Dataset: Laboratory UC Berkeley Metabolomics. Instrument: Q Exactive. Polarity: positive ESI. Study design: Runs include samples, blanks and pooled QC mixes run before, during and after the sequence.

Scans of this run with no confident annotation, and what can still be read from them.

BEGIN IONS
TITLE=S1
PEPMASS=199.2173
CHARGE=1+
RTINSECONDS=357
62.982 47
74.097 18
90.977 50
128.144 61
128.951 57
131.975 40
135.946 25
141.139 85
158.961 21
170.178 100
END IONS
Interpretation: Fragments with one fitting formula: 141.139 C8H17N2+, 128.144 C8H18N+, 74.097 C4H12N+.

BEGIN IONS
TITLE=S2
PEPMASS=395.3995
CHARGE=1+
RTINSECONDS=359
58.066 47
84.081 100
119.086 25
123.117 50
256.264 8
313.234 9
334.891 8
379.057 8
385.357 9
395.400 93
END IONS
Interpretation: Tentatively N-(2,2,6,6-tetramethylpiperidin-4-yl)hexadecanamide, CCCCCCCCCCCCCCCC(=O)NC1CC(C)(C)NC(C)(C)C1 or a related isomer (C25H50N2O, [M+H]+). A better scan would help confirm this.
Peak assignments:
395.400 C25H51N2O+ (precursor)
256.264 C16H34NO+
123.117 C9H15+
119.086 C9H11+
84.081 C5H10N+
58.066 C3H8N+
Possible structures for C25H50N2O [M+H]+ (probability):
N-(2,2,6,6-tetramethylpiperidin-4-yl)hexadecanamide, CCCCCCCCCCCCCCCC(=O)NC1CC(C)(C)NC(C)(C)C1 (66%)
none of these (34%)

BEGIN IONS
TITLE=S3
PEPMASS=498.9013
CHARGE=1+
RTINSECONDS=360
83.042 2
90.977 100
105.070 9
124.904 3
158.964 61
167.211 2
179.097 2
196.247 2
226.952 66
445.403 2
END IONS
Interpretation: Likely salt cluster ion: C7H3O10F6Na6+.
